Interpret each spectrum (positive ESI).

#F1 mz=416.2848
low (below 5%) | 90.063	107.070	118.094	131.070	134.089	221.138	273.123	290.139	355.233
mid (5-20%) | 87.044 [C4H7O2+]	161.117 [C8H17O3+]	177.112 [C8H17O4+]	399.259 [C18H39O9+ (loss of NH3)]
high (above 20% of base peak) | 73.065 [C4H9O+]	89.060 [C4H9O2+]	117.091 [C6H13O2+]	133.086
[M+NH4]+ of C18H38O9, probably 3,6,9,12,15,18,21,24-octaoxahexacosan-1-ol, CCOCCOCCOCCOCCOCCOCCOCCOCCO. Estimated probability 0.74. tR 184 s.
Ranked candidates for C18H38O9 [M+NH4]+: 3,6,9,12,15,18,21,24-octaoxahexacosan-1-ol, CCOCCOCCOCCOCCOCCOCCOCCOCCO 74%; something else 26%

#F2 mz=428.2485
low (below 5%) | 67.016	69.034	70.065	72.081	73.065	81.034	86.097	90.063	95.049	99.044	101.060	107.070	113.060	116.071	121.086	134.089	144.077	147.065	147.102	166.090	188.103	217.107	219.122	221.138
mid (5-20%) | 59.050 [C3H7O+]	73.029 [C3H5O2+]	88.048	103.039 [C4H7O3+]	103.075 [C5H11O2+]	115.075 [C6H11O2+]	131.070 [C6H11O3+]	175.097 [C8H15O4+]	177.112 [C8H17O4+]
high (above 20% of base peak) | 87.044 [C4H7O2+]	89.060 [C4H9O2+]	133.086
C18H38NO10+; most likely C18H34O10 as [M+NH4]+. No structure assigned. Estimated probability 0.85. tR 181 s.
Ranked candidates for C18H34O10 [M+NH4]+: O=C1COCCOCCOCCOCCOCCOCCOCCOCCO1 (in silico) 19%; something else 81%

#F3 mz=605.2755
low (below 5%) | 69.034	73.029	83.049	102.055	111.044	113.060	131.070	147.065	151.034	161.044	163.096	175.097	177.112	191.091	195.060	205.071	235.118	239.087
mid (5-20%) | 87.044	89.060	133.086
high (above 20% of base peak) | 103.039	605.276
Ranked ion formulas (unconfirmed): C23H45N2O16+, score 0.59. Under C23H45N2O16+: fragment formulas: 191.091 C8H15O5+, 177.112 C8H17O4+, 175.097 C8H15O4+, 147.065 C6H11O4+, 131.070 C6H11O3+, 113.060 C6H9O2+, 111.044 C6H7O2+, 103.039 C4H7O3+, 102.055 C4H8NO2+, 89.060 C4H9O2+, 87.044 C4H7O2+, 83.049 C5H7O+, 69.034 C4H5O+. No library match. tR 180 s.

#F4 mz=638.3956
low (below 5%) | 69.034	73.029	73.065	77.060	88.047	90.063	95.049	104.042	107.070	117.091	121.086	134.089	147.065	147.102	157.086	163.096	207.123	219.123	221.138	447.347
mid (5-20%) | 59.050 [C3H7O+]	103.039 [C4H7O3+]	103.075 [C5H11O2+]	113.060 [C6H9O2+]	175.096 [C8H15O4+]	177.112 [C8H17O4+]
high (above 20% of base peak) | 87.044 [C4H7O2+]	89.060 [C4H9O2+]	131.070 [C6H11O3+]	133.086
C27H60NO15+; most likely C27H56O15 as [M+NH4]+. No structure assigned. Estimated probability 0.72. tR 185 s.

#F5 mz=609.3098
low (below 5%) | 73.065	107.070	117.091	131.070	175.096	178.116	221.138	283.175	293.143	447.347	547.333
mid (5-20%) | 87.044 [C4H7O2+]	90.063	134.089	177.112 [C8H17O4+]
high (above 20% of base peak) | 89.060 [C4H9O2+]	133.086
C26H50NaO14+; most likely C26H50O14 as [M+Na]+. No structure assigned. This ion alone may not settle the call. Estimated probability 0.77. tR 177 s.

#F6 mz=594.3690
low (below 5%) | 69.034	73.029	73.065	88.047	90.063	95.049	104.042	107.070	113.060 [C6H9O2+]	117.091	134.089	147.065	147.102	157.086	163.097	219.123	221.138	283.174	447.347	459.281	503.305
mid (5-20%) | 59.050 [C3H7O+]	103.039 [C4H7O3+]	103.075 [C5H11O2+]	131.070 [C6H11O3+]	175.096 [C8H15O4+]	177.112 [C8H17O4+]
high (above 20% of base peak) | 87.044 [C4H7O2+]	89.060 [C4H9O2+]	133.086
C25H56NO14+; most likely C25H52O14 as [M+NH4]+. No structure assigned. Estimated probability 0.81. tR 180 s.

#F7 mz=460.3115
low (below 5%) | 55.055	59.050	73.029	73.065	84.081	90.063	107.070	115.075	117.091	134.089	175.097	178.116	221.138	283.175	371.228 [C16H35O9+ (loss of C4H11NO)]	443.284	447.347
mid (5-20%) | 131.070 [C6H11O3+]	177.112 [C8H17O4+]
high (above 20% of base peak) | 87.044 [C4H7O2+]	89.060 [C4H9O2+]	133.086
C20H46NO10+; most likely C20H42O10 as [M+NH4]+. No structure assigned. Likely class: Organooxygen compounds. Estimated probability 0.87. tR 186 s.
Ranked candidates for C20H42O10 [M+NH4]+: PEG-10EO, CCOCCOCCOCCOCCOCCOCCOCCOCCOCCO 49%; something else 51%

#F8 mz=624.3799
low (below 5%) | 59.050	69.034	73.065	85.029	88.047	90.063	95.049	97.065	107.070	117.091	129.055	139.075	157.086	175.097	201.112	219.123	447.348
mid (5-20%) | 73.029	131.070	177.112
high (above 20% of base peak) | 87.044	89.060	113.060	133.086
Fragments with one fitting formula: 131.070 C6H11O3+, 113.060 C6H9O2+, 89.060 C4H9O2+, 87.044 C4H7O2+, 73.029 C3H5O2+. No formula scored well. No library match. tR 175 s.

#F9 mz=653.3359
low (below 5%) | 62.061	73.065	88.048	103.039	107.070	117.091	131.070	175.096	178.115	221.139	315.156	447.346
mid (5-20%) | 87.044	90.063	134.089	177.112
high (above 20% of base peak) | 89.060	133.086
Fragments with one fitting formula: 89.060 C4H9O2+, 87.044 C4H7O2+. No formula scored well. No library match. tR 183 s.

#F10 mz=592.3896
low (below 5%) | 73.065	90.063	103.039	107.070	117.091	131.070 [C6H11O3+]	134.089	175.096	221.139	447.347	547.333	592.392 [precursor]
mid (5-20%) | 87.044 [C4H7O2+]	177.112 [C8H17O4+]
high (above 20% of base peak) | 89.060 [C4H9O2+]	133.086
C26H58NO13+; most likely C26H54O13 as [M+NH4]+. No structure assigned. Likely class: Organooxygen compounds. Estimated probability 0.77. tR 178 s.
Ranked candidates for C26H54O13 [M+NH4]+: CCOCCOCCOCCOCCOCCOCCOCCOCCOCCOCCOCCOCCO 43%; OCCOCCOCCOCCOCCOCCCCOCCOCCOCCOCCOCCOCCO 5%; something else 52%

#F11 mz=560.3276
low (below 5%) | 59.061	69.034	70.066	83.049	86.096	90.063	99.044	107.070	113.060	131.070	134.089	147.066	193.067	227.105	233.068	272.132	277.093	278.119	290.102	321.122	447.347	525.289	531.824
mid (5-20%) | 85.028 [C4H5O2+]	173.081 [C8H13O4+]	177.112 [C8H17O4+]	249.117	309.151
high (above 20% of base peak) | 58.066	87.044 [C4H7O2+]	89.060 [C4H9O2+]	103.039 [C4H7O3+]	129.055 [C6H9O3+]	133.086	271.130	308.148 [C16H22NO5+]
Ion formula probably C24H50NO13+. Estimated probability 0.88. tR 172 s.

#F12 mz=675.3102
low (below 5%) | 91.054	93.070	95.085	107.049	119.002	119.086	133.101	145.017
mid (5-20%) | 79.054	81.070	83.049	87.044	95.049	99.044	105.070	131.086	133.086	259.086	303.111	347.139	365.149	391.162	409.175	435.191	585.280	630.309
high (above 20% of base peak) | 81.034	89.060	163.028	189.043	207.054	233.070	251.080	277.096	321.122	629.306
Neutral losses: CH2O2 to 629.306. Fragments with one fitting formula: 131.086 C10H11+, 105.070 C8H9+, 99.044 C5H7O2+, 95.049 C6H7O+, 89.060 C4H9O2+, 87.044 C4H7O2+, 83.049 C5H7O+, 81.070 C6H9+, 81.034 C5H5O+, 79.054 C6H7+. No formula scored well. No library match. tR 184 s.

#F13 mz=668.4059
low (below 5%) | 59.050	67.055	69.034	71.049	73.065 [C4H9O+]	79.054	81.034	83.049	85.029	88.048	90.063	97.065	107.070	117.091 [C6H13O2+]	129.055	134.089	139.075	157.086 [C8H13O3+]	173.081	175.097	201.113	219.123	221.139	245.140	447.346	448.354
mid (5-20%) | 73.029 [C3H5O2+]	95.049 [C6H7O+]	131.070 [C6H11O3+]	177.112 [C8H17O4+]
high (above 20% of base peak) | 87.044 [C4H7O2+]	89.060 [C4H9O2+]	113.060 [C6H9O2+]	133.086
Ion formula probably C28H62NO16+. This ion alone may not settle the call. Estimated probability 0.89. tR 181 s.

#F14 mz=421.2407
low (below 5%) | 116.071	127.037 [C4H8NaO3+]	133.086	227.200	347.168 [C14H28NaO8+ (loss of C4H10O)]
mid (5-20%) | 70.065	87.044 [C4H7O2+]	111.041 [C4H8NaO2+]	171.063 [C6H12NaO4+]	199.094 [C8H16NaO4+]	271.130	287.145 [C12H24NaO6+]	362.186	391.194 [C16H32NaO9+ (loss of C2H6)]
high (above 20% of base peak) | 89.060 [C4H9O2+]	293.143	312.116	331.172 [C14H28NaO7+ (loss of C4H10O2)]	361.183 [C15H30NaO8+ (loss of C3H8O)]
Ion formula probably C18H38NaO9+. This ion alone may not settle the call. Estimated probability 0.59. tR 177 s.

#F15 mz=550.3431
low (below 5%) | 69.034	73.029	73.065	77.060	88.047	90.063	104.042	107.070	113.060	117.091	121.086 [C5H13O3+]	134.089	147.102	207.123	209.139	219.123 [C10H19O5+]	221.138	239.149	253.164	283.175	327.201	339.202	371.228	383.228	415.255	447.347
mid (5-20%) | 59.050 [C3H7O+]	103.039 [C4H7O3+]	103.075 [C5H11O2+]	163.096 [C7H15O4+]	175.096 [C8H15O4+]	177.112 [C8H17O4+]
high (above 20% of base peak) | 87.044 [C4H7O2+]	89.060 [C4H9O2+]	131.070 [C6H11O3+]	133.086
C23H52NO13+; most likely C23H48O13 as [M+NH4]+. No structure assigned. Estimated probability 0.88. tR 175 s.

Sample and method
Organism: Homo sapiens
MS platform: Q Exactive
Study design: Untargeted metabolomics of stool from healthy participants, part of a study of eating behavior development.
Clinical group: healthy
Material: stool
Extract: ethanol-water (9:1)
Method: C18 RP-UHPLC, Q Exactive, positive mode
Dataset: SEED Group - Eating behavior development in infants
